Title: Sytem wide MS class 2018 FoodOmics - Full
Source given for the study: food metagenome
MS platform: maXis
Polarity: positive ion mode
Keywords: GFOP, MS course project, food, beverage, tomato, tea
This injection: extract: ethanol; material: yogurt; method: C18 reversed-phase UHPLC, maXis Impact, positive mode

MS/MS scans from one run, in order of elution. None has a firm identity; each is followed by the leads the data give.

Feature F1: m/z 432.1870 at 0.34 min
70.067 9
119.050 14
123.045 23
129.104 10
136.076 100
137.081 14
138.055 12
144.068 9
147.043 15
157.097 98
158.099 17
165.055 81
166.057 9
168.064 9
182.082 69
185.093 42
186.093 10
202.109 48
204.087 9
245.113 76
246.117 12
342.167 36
Fragments with one fitting formula: 123.045 C7H7O2+.

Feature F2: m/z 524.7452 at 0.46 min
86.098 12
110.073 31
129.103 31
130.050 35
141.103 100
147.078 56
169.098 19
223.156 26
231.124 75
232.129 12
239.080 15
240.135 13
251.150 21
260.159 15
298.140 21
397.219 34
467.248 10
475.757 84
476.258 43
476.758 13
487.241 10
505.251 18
Fragments with one fitting formula: 130.050 C5H8NO3+.

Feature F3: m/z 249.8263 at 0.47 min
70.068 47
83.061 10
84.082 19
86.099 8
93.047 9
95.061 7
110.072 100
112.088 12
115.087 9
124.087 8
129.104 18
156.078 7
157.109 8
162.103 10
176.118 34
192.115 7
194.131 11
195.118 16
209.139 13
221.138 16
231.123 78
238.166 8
Unknown.

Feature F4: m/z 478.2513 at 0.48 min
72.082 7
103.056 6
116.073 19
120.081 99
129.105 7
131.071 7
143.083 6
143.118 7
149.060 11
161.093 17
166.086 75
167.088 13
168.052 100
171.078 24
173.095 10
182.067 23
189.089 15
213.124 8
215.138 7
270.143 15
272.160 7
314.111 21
Fragments with one fitting formula: 131.071 C6H11O3+, 120.081 C8H10N+.

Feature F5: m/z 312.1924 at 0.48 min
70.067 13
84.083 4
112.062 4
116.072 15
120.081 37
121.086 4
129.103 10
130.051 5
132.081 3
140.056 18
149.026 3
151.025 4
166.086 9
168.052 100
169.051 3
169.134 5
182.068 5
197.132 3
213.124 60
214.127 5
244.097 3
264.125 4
Ion formula C15H26N3O4+; adduct and structure open.

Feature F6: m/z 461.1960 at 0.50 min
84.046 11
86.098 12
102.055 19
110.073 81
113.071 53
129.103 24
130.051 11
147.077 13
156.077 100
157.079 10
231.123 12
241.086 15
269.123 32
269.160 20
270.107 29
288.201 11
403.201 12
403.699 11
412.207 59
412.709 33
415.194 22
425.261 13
Mass differences fit CH2O2 to 415.194. Fragments with one fitting formula: 156.077 C6H10N3O2+, 147.077 C5H11N2O3+, 130.051 C5H8NO3+, 113.071 C5H9N2O+, 102.055 C4H8NO2+.

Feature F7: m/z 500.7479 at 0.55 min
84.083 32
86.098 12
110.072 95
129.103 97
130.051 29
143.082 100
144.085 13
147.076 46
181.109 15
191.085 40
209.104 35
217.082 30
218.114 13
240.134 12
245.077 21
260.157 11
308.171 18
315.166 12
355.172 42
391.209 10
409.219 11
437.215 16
Fragments with one fitting formula: 147.076 C5H11N2O3+, 143.082 C6H11N2O2+, 130.051 C5H8NO3+.

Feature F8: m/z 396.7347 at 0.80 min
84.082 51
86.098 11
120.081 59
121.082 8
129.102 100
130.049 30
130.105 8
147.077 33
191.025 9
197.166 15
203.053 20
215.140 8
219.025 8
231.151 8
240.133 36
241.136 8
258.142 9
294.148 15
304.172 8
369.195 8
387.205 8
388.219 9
Fragments with one fitting formula: 147.077 C5H11N2O3+, 120.081 C8H10N+, 84.082 C5H10N+.

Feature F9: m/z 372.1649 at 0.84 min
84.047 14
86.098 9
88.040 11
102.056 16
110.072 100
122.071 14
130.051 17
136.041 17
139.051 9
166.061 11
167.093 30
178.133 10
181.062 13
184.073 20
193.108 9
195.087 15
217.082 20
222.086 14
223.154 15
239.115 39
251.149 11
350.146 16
Fragments with one fitting formula: 130.051 C5H8NO3+, 88.040 C3H6NO2+.

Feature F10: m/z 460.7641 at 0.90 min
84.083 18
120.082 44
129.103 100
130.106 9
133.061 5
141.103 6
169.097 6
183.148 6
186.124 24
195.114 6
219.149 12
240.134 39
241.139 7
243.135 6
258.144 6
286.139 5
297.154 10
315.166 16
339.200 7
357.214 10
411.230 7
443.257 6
Fragments with one fitting formula: 141.103 C7H13N2O+, 120.082 C8H10N+.

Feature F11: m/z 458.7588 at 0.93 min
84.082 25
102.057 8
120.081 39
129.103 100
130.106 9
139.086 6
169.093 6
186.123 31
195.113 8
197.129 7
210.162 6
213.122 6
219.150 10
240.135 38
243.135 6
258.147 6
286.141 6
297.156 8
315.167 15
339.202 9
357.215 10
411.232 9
Fragments with one fitting formula: 120.081 C8H10N+.

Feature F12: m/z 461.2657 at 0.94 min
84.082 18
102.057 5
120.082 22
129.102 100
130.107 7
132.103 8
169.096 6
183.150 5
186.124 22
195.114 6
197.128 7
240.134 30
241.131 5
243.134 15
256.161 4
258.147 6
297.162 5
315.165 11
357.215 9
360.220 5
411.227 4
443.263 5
Fragments with one fitting formula: 132.103 C6H14NO2+, 120.082 C8H10N+.

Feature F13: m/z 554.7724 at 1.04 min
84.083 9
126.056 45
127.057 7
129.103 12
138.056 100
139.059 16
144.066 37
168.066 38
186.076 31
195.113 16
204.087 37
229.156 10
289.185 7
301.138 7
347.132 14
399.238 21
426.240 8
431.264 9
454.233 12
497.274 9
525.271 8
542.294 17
Fragments with one fitting formula: 144.066 C6H10NO3+, 138.056 C7H8NO2+, 126.056 C6H8NO2+.

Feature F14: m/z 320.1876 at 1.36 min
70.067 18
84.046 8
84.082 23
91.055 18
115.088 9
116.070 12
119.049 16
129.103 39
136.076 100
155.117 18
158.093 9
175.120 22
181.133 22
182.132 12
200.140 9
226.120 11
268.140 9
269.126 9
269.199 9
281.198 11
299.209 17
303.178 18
Fragments with one fitting formula: 116.070 C5H10NO2+, 91.055 C7H7+, 84.046 C4H6NO+.

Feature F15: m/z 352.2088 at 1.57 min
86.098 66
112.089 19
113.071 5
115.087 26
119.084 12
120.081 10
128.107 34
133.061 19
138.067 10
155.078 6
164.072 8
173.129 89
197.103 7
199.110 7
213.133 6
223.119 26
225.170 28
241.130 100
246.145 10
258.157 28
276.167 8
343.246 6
Fragments with one fitting formula: 120.081 C8H10N+, 115.087 C5H11N2O+, 113.071 C5H9N2O+, 86.098 C5H12N+.

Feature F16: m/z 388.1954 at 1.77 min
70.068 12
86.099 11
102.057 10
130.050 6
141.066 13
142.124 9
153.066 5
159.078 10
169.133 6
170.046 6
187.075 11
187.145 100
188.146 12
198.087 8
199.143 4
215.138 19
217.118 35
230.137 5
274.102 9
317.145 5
Fragments with one fitting formula: 142.124 C8H16NO+, 141.066 C6H9N2O2+, 130.050 C5H8NO3+.

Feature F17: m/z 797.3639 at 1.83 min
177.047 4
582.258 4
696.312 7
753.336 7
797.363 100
Ion formula probably C32H54N8NaO14+. Another ion of the same compound would help confirm this. Estimated probability 0.68.

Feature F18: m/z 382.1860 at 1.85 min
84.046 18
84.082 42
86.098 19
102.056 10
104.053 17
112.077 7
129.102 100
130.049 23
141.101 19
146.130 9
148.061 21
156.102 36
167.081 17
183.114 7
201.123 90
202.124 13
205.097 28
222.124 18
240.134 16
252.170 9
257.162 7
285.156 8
Fragments with one fitting formula: 146.130 C6H16N3O+, 112.077 C6H10NO+, 102.056 C4H8NO2+, 86.098 C5H12N+, 84.046 C4H6NO+.

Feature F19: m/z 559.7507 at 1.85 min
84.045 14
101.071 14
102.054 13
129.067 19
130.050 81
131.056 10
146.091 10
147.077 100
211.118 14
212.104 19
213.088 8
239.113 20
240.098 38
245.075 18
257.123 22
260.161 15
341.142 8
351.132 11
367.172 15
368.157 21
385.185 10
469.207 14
Fragments with one fitting formula: 147.077 C5H11N2O3+, 130.050 C5H8NO3+, 102.054 C4H8NO2+, 101.071 C4H9N2O+, 84.045 C4H6NO+.

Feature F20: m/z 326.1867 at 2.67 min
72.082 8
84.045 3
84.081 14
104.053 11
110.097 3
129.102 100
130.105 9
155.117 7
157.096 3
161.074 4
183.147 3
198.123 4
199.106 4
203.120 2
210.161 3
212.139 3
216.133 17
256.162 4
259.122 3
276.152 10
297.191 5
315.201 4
Fragments with one fitting formula: 84.081 C5H10N+, 72.082 C4H10N+. Formula candidates: C19H24N3O2+ (40% of fragment height).

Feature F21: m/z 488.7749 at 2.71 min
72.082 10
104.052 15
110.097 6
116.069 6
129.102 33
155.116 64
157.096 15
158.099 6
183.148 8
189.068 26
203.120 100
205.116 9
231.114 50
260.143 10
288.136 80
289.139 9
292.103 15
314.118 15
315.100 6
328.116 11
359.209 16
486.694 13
Fragments with one fitting formula: 110.097 C7H12N+, 72.082 C4H10N+.

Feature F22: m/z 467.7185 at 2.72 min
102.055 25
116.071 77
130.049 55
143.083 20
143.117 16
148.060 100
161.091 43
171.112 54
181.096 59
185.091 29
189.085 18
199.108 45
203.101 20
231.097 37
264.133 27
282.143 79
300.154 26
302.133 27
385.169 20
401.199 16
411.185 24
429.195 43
Fragments with one fitting formula: 116.071 C5H10NO2+, 102.055 C4H8NO2+.
